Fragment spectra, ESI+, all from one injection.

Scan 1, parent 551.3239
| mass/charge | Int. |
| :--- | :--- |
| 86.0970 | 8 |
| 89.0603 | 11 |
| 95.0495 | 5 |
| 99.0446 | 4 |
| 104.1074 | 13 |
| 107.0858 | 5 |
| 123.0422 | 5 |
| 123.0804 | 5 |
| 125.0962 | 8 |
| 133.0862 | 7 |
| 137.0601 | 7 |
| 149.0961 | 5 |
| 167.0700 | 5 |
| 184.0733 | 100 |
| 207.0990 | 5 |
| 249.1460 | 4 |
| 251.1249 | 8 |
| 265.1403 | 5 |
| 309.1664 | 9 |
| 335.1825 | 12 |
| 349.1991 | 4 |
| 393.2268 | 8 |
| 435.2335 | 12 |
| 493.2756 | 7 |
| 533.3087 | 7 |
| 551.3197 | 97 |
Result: Low-mass fragments fit 133.0862 C6H13O3+, 125.0962 C8H13O+, 107.0858 C8H11+, 104.1074 C5H14NO+, 89.0603 C4H9O2+, 86.0970 C5H12N+. RT = 232 s

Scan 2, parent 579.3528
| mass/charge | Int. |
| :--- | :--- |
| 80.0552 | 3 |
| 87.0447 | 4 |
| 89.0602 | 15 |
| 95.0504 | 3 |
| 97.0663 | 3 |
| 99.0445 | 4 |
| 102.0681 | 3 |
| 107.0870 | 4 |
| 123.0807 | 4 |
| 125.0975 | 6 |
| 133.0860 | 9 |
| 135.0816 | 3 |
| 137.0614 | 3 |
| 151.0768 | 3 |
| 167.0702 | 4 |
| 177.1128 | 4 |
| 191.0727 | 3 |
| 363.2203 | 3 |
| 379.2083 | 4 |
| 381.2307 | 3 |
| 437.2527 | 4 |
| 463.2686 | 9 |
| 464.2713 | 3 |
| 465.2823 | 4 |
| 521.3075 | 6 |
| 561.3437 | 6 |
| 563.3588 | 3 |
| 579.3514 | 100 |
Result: Ion formula probably C32H51O9+. This scan alone may not settle the call. RT = 232 s

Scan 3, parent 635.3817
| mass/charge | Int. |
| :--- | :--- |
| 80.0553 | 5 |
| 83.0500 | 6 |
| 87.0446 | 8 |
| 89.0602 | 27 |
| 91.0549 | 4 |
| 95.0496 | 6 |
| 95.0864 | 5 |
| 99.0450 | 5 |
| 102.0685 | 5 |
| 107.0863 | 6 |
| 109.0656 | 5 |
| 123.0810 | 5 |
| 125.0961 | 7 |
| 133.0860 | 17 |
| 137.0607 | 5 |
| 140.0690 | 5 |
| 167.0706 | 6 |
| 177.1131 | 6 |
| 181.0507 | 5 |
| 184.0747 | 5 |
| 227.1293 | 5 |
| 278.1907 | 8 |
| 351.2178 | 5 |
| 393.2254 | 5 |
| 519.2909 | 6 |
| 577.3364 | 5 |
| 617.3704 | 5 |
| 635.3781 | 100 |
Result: Ion formula probably C35H55O10+. This scan alone may not settle the call. (p = 0.71). RT = 234 s.
Peak formulas, by exact mass: m/z 635.3781 C35H55O10+ precursor | m/z 617.3704 C35H53O9+ | m/z 577.3364 C32H49O9+ | m/z 351.2178 C20H31O5+ | m/z 181.0507 C9H9O4+ | m/z 167.0706 C9H11O3+ | m/z 137.0607 C8H9O2+ | m/z 125.0961 C8H13O+ | m/z 123.0810 C8H11O+ | m/z 109.0656 C7H9O+ | m/z 107.0863 C8H11+ | m/z 99.0450 C5H7O2+ | m/z 95.0864 C7H11+ | m/z 95.0496 C6H7O+ | m/z 91.0549 C7H7+ | m/z 87.0446 C4H7O2+ | m/z 83.0500 C5H7O+

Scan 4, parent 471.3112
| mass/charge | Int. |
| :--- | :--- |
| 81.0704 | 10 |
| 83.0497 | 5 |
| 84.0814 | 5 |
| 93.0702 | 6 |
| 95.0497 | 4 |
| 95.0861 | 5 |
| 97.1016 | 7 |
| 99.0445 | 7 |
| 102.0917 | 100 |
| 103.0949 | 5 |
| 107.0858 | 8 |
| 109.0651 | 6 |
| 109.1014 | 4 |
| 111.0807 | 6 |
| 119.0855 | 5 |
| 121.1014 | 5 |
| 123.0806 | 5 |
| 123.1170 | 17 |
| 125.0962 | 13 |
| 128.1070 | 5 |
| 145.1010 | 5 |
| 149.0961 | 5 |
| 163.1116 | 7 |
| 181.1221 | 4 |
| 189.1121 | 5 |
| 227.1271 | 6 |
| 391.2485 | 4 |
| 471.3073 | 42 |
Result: Low-mass fragments fit 149.0961 C10H13O+, 125.0962 C8H13O+, 123.1170 C9H15+, 123.0806 C8H11O+, 121.1014 C9H13+, 111.0807 C7H11O+, 109.0651 C7H9O+, 107.0858 C8H11+, 102.0917 C5H12NO+, 99.0445 C5H7O2+, 97.1016 C7H13+, 95.0861 C7H11+, 93.0702 C7H9+, 81.0704 C6H9+. RT = 236 s

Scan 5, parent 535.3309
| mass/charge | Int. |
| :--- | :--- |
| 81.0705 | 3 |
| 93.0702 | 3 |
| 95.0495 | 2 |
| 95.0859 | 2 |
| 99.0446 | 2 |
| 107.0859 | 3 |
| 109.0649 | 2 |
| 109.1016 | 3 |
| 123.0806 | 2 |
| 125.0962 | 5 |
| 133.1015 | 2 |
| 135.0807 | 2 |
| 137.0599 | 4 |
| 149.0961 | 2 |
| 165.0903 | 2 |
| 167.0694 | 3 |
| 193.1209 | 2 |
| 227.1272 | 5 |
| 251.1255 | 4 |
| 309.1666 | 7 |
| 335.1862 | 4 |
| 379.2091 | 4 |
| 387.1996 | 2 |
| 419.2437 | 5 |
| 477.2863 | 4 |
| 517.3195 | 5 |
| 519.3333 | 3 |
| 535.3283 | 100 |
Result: Low-mass fragments fit 149.0961 C10H13O+, 135.0807 C9H11O+, 133.1015 C10H13+, 125.0962 C8H13O+, 123.0806 C8H11O+, 109.1016 C8H13+, 109.0649 C7H9O+, 107.0859 C8H11+, 99.0446 C5H7O2+, 95.0859 C7H11+, 95.0495 C6H7O+, 93.0702 C7H9+, 81.0705 C6H9+. RT = 236 s

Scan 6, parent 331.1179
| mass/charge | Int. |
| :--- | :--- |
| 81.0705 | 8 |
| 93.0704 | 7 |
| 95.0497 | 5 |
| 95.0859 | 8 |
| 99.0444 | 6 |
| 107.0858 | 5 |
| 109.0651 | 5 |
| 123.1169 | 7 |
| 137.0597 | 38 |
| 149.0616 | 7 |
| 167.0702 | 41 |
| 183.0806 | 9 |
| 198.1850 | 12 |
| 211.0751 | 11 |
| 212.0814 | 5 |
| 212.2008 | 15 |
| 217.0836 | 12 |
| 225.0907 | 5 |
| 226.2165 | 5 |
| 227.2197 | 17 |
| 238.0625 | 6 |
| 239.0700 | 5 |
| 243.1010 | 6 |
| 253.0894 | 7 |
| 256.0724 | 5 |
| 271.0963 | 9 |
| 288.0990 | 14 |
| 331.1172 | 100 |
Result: C18H19O6+; most likely C18H18O6 as [M+H]+. No structure assigned. (p = 0.78). RT = 237 s.
Peak formulas, by exact mass: m/z 331.1172 C18H19O6+ precursor | m/z 288.0990 C16H16O5+• | m/z 271.0963 C16H15O4+ | m/z 256.0724 C15H12O4+• | m/z 243.1010 C15H15O3+ | m/z 239.0700 C15H11O3+ | m/z 238.0625 C15H10O3+• | m/z 225.0907 C15H13O2+ | m/z 211.0751 C14H11O2+ | m/z 183.0806 C13H11O+ | m/z 167.0702 C9H11O3+ | m/z 137.0597 C8H9O2+ | m/z 109.0651 C7H9O+ | m/z 107.0858 C8H11+ | m/z 99.0444 C5H7O2+ | m/z 95.0859 C7H11+ | m/z 95.0497 C6H7O+ | m/z 93.0704 C7H9+ | m/z 81.0705 C6H9+

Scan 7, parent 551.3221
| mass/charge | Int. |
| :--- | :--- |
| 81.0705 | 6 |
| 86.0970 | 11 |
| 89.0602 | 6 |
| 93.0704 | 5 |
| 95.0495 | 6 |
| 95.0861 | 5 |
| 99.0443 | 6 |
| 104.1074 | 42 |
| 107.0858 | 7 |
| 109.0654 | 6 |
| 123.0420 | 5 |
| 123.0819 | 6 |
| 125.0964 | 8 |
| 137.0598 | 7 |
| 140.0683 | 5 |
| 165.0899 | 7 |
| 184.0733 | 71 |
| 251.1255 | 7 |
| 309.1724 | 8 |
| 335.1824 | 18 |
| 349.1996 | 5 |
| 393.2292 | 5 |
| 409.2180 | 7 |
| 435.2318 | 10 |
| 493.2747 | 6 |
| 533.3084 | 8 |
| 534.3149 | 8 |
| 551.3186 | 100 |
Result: Low-mass fragments fit 125.0964 C8H13O+, 109.0654 C7H9O+, 107.0858 C8H11+, 104.1074 C5H14NO+, 99.0443 C5H7O2+, 95.0861 C7H11+, 95.0495 C6H7O+, 93.0704 C7H9+, 89.0602 C4H9O2+, 86.0970 C5H12N+, 81.0705 C6H9+. Often a marker: 104.1074 (choline); isomers are possible. RT = 238 s

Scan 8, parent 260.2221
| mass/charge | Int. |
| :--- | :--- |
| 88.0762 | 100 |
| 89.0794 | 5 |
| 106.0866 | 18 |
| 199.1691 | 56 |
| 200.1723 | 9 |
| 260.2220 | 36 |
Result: Likely N,N-bis(2-hydroxyethyl)decanamide, CCCCCCCCCC(=O)N(CCO)CCO (C14H29NO3, [M+H]+). Likely class: Fatty Acyls. (p = 0.75). RT = 241 s.
Peak formulas, by exact mass: m/z 260.2220 C14H30NO3+ precursor | m/z 199.1691 C12H23O2+ | m/z 106.0866 C4H12NO2+ (piece *N(CCO)CCO) | m/z 88.0762 C4H10NO+
Structure candidates for C14H29NO3 [M+H]+, most likely first: N,N-bis(2-hydroxyethyl)decanamide, CCCCCCCCCC(=O)N(CCO)CCO (0.75) | something else (0.25)

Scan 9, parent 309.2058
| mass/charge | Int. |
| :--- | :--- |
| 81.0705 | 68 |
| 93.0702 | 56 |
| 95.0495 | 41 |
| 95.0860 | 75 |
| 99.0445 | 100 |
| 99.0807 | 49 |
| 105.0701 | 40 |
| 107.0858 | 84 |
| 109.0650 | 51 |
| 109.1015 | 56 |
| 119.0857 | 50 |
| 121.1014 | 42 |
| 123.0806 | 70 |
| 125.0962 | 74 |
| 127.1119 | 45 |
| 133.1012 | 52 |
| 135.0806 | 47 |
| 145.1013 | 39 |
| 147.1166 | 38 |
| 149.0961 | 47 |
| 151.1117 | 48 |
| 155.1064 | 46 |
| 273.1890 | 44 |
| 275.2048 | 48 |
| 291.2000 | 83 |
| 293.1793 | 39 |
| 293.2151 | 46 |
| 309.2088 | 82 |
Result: Low-mass fragments fit 151.1117 C10H15O+, 149.0961 C10H13O+, 147.1166 C11H15+, 145.1013 C11H13+, 135.0806 C9H11O+, 133.1012 C10H13+, 127.1119 C8H15O+, 125.0962 C8H13O+, 123.0806 C8H11O+, 121.1014 C9H13+, 119.0857 C9H11+, 109.1015 C8H13+, 109.0650 C7H9O+, 107.0858 C8H11+, 105.0701 C8H9+, 99.0807 C6H11O+, 99.0445 C5H7O2+, 95.0860 C7H11+, 95.0495 C6H7O+, 93.0702 C7H9+, 81.0705 C6H9+. RT = 242 s

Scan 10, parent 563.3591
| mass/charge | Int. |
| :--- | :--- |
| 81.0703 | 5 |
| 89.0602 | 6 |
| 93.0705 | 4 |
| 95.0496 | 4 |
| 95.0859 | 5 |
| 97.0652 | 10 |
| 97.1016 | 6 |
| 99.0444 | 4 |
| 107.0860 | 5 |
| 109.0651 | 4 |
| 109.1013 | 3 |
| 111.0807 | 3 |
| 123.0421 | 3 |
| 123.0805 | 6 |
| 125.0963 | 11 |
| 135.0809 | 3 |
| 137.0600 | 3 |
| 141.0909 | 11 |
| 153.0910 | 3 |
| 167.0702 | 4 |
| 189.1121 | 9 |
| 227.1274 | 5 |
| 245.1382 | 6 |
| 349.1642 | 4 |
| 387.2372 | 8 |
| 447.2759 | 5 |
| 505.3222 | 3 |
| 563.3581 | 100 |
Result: Formula candidates: C32H51O8+ 0.54. If C32H51O8+: fragment formulas: 447.2759 C26H39O6+, 387.2372 C20H35O7+, 349.1642 C19H25O6+, 245.1382 C12H21O5+, 227.1274 C12H19O4+, 189.1121 C9H17O4+, 167.0702 C9H11O3+, 153.0910 C9H13O2+, 141.0909 C8H13O2+, 137.0600 C8H9O2+, 135.0809 C9H11O+, 125.0963 C8H13O+, 123.0805 C8H11O+, 111.0807 C7H11O+, 109.1013 C8H13+, 109.0651 C7H9O+, 107.0860 C8H11+, 99.0444 C5H7O2+, 97.1016 C7H13+, 97.0652 C6H9O+, 95.0859 C7H11+, 95.0496 C6H7O+, 93.0705 C7H9+, 81.0703 C6H9+. RT = 242 s

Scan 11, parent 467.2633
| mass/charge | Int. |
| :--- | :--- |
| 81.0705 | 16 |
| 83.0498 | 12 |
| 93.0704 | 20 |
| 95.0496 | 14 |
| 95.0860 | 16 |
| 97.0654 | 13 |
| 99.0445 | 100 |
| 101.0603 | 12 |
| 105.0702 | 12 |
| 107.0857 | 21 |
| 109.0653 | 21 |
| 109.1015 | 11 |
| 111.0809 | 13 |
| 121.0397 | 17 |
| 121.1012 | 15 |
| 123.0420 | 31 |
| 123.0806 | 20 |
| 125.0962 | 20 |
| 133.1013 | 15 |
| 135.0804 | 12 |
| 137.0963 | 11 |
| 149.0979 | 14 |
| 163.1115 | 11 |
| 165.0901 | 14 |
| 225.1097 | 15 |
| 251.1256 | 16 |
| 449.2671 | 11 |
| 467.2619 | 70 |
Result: Low-mass fragments fit 137.0963 C9H13O+, 135.0804 C9H11O+, 133.1013 C10H13+, 125.0962 C8H13O+, 123.0806 C8H11O+, 121.1012 C9H13+, 111.0809 C7H11O+, 109.1015 C8H13+, 109.0653 C7H9O+, 107.0857 C8H11+, 105.0702 C8H9+, 101.0603 C5H9O2+, 99.0445 C5H7O2+, 97.0654 C6H9O+, 95.0860 C7H11+, 95.0496 C6H7O+, 93.0704 C7H9+, 83.0498 C5H7O+, 81.0705 C6H9+. RT = 243 s

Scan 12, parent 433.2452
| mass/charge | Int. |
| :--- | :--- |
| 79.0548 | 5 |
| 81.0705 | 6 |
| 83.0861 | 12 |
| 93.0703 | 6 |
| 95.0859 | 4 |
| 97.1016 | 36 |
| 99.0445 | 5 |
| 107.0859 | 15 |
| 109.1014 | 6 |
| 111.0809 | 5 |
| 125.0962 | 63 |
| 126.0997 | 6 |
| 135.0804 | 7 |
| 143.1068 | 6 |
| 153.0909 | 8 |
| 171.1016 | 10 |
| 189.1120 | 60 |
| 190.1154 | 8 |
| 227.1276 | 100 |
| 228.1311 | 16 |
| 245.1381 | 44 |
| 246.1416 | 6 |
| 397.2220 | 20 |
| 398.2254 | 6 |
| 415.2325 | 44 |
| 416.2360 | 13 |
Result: Reads as magnesium adduct ion (MgC18H39N3O5S+). (p = 0.54). RT = 245 s

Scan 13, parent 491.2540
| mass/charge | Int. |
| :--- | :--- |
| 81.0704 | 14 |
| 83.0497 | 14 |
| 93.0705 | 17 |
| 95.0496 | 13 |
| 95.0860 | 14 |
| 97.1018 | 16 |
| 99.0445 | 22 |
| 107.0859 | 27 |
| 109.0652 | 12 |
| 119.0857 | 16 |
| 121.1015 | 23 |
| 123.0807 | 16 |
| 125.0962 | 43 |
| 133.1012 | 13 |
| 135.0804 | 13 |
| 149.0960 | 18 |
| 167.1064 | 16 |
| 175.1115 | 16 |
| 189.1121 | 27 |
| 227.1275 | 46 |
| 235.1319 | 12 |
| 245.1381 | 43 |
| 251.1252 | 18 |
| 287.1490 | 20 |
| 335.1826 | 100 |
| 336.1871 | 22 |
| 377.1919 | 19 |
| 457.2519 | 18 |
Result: Low-mass fragments fit 149.0960 C10H13O+, 135.0804 C9H11O+, 133.1012 C10H13+, 125.0962 C8H13O+, 123.0807 C8H11O+, 121.1015 C9H13+, 119.0857 C9H11+, 109.0652 C7H9O+, 107.0859 C8H11+, 99.0445 C5H7O2+, 97.1018 C7H13+, 95.0860 C7H11+, 95.0496 C6H7O+, 93.0705 C7H9+, 83.0497 C5H7O+, 81.0704 C6H9+. RT = 245 s

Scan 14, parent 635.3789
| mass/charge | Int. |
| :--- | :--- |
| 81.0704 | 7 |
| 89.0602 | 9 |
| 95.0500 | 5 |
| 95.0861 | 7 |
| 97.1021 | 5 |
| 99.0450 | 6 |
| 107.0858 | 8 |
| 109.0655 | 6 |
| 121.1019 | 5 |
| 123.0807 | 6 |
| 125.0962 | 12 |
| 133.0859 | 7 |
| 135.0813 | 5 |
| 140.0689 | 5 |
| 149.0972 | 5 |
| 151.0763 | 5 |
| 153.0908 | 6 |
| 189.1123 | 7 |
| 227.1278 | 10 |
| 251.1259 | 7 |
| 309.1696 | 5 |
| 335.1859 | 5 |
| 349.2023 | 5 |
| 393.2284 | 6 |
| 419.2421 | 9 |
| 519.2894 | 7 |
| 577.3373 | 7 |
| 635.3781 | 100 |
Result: Ion formula probably C35H55O10+. This scan alone may not settle the call. (p = 0.74). RT = 245 s.
Peak formulas, by exact mass: m/z 635.3781 C35H55O10+ precursor | m/z 577.3373 C32H49O9+ | m/z 419.2421 C24H35O6+ | m/z 393.2284 C22H33O6+ | m/z 349.2023 C20H29O5+ | m/z 335.1859 C19H27O5+ | m/z 309.1696 C17H25O5+ | m/z 227.1278 C12H19O4+ | m/z 189.1123 C9H17O4+ | m/z 153.0908 C9H13O2+ | m/z 151.0763 C9H11O2+ | m/z 149.0972 C10H13O+ | m/z 135.0813 C9H11O+ | m/z 125.0962 C8H13O+ | m/z 123.0807 C8H11O+ | m/z 121.1019 C9H13+ | m/z 109.0655 C7H9O+ | m/z 107.0858 C8H11+ | m/z 99.0450 C5H7O2+ | m/z 97.1021 C7H13+ | m/z 95.0861 C7H11+ | m/z 95.0500 C6H7O+ | m/z 81.0704 C6H9+

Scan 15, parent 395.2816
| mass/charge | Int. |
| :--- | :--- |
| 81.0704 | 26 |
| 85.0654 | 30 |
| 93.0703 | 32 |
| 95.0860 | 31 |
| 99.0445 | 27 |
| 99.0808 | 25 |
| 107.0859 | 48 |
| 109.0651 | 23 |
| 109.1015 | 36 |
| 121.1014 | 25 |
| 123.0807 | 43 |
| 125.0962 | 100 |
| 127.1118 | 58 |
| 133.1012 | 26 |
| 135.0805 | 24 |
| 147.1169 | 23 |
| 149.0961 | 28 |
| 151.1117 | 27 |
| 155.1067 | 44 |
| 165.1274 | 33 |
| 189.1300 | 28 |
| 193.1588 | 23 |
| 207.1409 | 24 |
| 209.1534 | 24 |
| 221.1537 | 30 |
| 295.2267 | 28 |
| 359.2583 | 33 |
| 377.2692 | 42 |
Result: Low-mass fragments fit 165.1274 C11H17O+, 155.1067 C9H15O2+, 151.1117 C10H15O+, 149.0961 C10H13O+, 147.1169 C11H15+, 135.0805 C9H11O+, 133.1012 C10H13+, 127.1118 C8H15O+, 125.0962 C8H13O+, 123.0807 C8H11O+, 121.1014 C9H13+, 109.1015 C8H13+, 109.0651 C7H9O+, 107.0859 C8H11+, 99.0808 C6H11O+, 99.0445 C5H7O2+, 95.0860 C7H11+, 93.0703 C7H9+, 85.0654 C5H9O+, 81.0704 C6H9+. Formula candidates: C22H40N2O2P+ 0.13; C20H43O5S+ 0.09. RT = 246 s

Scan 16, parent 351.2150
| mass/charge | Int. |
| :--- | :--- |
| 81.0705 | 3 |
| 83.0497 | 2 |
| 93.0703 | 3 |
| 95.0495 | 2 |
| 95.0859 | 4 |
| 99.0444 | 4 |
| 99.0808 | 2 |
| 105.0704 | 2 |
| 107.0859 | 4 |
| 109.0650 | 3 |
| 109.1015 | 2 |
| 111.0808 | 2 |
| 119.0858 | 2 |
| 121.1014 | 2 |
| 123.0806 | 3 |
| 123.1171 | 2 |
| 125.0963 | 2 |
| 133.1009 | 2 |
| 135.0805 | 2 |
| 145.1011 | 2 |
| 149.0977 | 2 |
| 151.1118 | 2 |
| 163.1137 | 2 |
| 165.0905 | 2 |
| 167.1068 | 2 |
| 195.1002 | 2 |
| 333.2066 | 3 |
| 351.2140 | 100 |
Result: Ion formula probably C18H32NaO5+. This ion alone may not settle the call. (p = 0.85). RT = 247 s.
Peak formulas, by exact mass: m/z 351.2140 C18H32NaO5+ precursor | m/z 195.1002 C9H16NaO3+ | m/z 167.1068 C10H15O2+ | m/z 165.0905 C10H13O2+ | m/z 151.1118 C10H15O+ | m/z 145.1011 C11H13+ | m/z 135.0805 C9H11O+ | m/z 133.1009 C10H13+ | m/z 125.0963 C8H13O+ | m/z 123.1171 C9H15+ | m/z 123.0806 C8H11O+ | m/z 121.1014 C9H13+ | m/z 119.0858 C9H11+ | m/z 111.0808 C7H11O+ | m/z 109.1015 C8H13+ | m/z 109.0650 C7H9O+ | m/z 107.0859 C8H11+ | m/z 105.0704 C8H9+ | m/z 99.0808 C6H11O+ | m/z 99.0444 C5H7O2+ | m/z 95.0859 C7H11+ | m/z 95.0495 C6H7O+ | m/z 93.0703 C7H9+ | m/z 83.0497 C5H7O+ | m/z 81.0705 C6H9+

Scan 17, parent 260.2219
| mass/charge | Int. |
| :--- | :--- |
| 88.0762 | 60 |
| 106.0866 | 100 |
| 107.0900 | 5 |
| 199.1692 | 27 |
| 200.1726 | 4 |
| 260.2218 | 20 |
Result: Likely N,N-bis(2-hydroxyethyl)decanamide, CCCCCCCCCC(=O)N(CCO)CCO (C14H29NO3, [M+H]+). (p = 0.77). RT = 247 s.
Peak formulas, by exact mass: m/z 260.2218 C14H30NO3+ precursor | m/z 199.1692 C12H23O2+ | m/z 106.0866 C4H12NO2+ (piece *N(CCO)CCO) | m/z 88.0762 C4H10NO+
Structure candidates for C14H29NO3 [M+H]+, most likely first: N,N-bis(2-hydroxyethyl)decanamide, CCCCCCCCCC(=O)N(CCO)CCO (0.77) | something else (0.23)

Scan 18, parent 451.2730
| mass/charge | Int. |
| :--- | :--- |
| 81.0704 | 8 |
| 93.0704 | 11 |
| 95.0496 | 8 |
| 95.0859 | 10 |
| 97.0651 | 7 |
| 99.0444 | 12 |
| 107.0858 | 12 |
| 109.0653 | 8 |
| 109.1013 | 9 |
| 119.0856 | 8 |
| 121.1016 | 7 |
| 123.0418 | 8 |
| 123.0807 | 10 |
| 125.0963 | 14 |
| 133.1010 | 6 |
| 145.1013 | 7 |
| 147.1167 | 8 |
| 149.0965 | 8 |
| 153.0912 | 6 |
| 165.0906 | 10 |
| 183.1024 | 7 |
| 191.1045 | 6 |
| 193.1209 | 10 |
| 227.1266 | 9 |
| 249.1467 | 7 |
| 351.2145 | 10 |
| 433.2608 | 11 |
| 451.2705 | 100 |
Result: Ion formula probably C21H40NO9+. RT = 249 s

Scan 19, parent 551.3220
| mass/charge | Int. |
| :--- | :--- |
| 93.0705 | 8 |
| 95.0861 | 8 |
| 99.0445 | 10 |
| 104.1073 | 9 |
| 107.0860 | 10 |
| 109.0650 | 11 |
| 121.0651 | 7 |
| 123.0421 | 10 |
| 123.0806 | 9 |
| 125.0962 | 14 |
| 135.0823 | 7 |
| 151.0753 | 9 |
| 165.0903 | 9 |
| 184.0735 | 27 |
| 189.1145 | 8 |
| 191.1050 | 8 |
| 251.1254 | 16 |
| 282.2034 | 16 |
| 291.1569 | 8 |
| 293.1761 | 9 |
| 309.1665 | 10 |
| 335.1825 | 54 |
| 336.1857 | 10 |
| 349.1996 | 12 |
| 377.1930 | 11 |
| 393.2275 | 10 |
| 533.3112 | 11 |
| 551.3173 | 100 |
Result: Mass differences fit H2O to 533.3112. Low-mass fragments fit 125.0962 C8H13O+, 123.0806 C8H11O+, 121.0651 C8H9O+, 109.0650 C7H9O+, 107.0860 C8H11+, 104.1073 C5H14NO+, 99.0445 C5H7O2+, 95.0861 C7H11+, 93.0705 C7H9+. Often a marker: 104.1073 (choline); isomers are possible. RT = 249 s

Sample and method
Species: Homo sapiens
Acquired on: Q Exactive
Preparation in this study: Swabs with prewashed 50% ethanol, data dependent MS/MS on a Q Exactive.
Extract: 50% ethanol swab
Material: skin or object surface swab
Data set: MS Group 4 Person 4.1 through 4.4
